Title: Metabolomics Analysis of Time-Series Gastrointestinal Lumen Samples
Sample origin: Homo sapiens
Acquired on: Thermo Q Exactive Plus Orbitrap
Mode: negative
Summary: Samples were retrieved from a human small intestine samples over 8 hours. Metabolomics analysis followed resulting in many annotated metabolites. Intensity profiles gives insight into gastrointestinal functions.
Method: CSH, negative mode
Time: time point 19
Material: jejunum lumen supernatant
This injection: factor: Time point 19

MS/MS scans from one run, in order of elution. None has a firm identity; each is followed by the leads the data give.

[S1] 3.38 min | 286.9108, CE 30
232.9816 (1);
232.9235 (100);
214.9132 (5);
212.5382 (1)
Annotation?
Reads as inorganic or metal-containing ion. This scan alone may not settle the call.

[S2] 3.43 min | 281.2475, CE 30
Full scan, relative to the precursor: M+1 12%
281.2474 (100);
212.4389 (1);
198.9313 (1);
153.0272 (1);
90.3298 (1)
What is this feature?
Ion formula probably C18H33O2-. This scan alone may not settle the call.

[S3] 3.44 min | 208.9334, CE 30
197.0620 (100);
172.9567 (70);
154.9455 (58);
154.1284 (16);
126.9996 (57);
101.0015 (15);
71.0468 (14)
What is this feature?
Ion formula probably C7H4Cl3O-. This scan alone may not settle the call. Some main peaks are unassigned, so the spectrum may be mixed.

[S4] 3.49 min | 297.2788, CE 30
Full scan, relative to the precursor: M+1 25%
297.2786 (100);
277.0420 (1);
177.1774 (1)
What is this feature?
Ion formula probably C19H37O2-. This scan alone may not settle the call.

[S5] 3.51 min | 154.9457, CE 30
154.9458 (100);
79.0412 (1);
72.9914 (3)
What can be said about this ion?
Reads as inorganic or metal-containing ion. This scan alone may not settle the call.

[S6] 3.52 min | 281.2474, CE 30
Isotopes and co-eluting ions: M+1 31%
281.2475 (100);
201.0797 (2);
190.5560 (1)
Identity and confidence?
Ion formula probably C18H33O2-. This scan alone may not settle the call.

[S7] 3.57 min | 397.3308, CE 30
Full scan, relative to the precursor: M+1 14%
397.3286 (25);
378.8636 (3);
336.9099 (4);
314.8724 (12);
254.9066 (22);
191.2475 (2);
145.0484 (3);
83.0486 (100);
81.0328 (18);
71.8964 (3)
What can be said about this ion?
Likely formula C24H46O4 ([M-H]-, ion C24H45O4-). Some main peaks are unassigned, so the spectrum may be mixed.

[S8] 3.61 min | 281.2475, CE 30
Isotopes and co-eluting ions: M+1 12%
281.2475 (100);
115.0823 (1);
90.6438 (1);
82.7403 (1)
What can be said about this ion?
Ion formula probably C18H33O2-. This scan alone may not settle the call.

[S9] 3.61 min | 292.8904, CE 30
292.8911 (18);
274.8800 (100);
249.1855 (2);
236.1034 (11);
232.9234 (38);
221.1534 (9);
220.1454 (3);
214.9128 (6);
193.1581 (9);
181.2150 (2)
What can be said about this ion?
Reads as inorganic or metal-containing ion. The spectrum may be mixed.

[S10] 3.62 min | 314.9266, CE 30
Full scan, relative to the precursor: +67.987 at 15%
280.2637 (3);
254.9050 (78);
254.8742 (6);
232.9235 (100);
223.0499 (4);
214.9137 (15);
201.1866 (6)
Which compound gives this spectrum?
Reads as inorganic or metal-containing ion.

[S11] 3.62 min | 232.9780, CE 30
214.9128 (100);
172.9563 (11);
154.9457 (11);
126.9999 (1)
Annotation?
Reads as inorganic or metal-containing ion. The spectrum may be mixed.

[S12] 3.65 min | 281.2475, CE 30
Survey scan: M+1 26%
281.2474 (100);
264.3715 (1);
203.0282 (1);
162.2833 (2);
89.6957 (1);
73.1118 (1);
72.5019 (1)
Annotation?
Ion formula probably C18H33O2-. This scan alone may not settle the call.

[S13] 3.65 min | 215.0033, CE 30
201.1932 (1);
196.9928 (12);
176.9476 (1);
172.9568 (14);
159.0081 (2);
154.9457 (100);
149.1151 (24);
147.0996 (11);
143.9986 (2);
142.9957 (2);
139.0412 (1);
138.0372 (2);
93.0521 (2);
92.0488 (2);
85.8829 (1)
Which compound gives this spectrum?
Formula candidates: C10H9Cl2O- (45% of fragment height); C9H9ClO2P- (49% of fragment height). The first would be C10H10Cl2O as [M-H]-. If C10H9Cl2O-: assigned ions: 196.9928 C10H7Cl2-, 172.9568 C7H3Cl2O-. The spectrum may be mixed.

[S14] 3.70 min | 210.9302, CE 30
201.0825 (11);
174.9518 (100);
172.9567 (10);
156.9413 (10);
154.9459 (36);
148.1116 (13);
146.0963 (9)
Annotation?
Reads as inorganic or metal-containing ion.

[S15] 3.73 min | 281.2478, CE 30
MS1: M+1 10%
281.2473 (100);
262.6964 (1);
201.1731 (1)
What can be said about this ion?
Ion formula probably C18H33O2-. This scan alone may not settle the call.
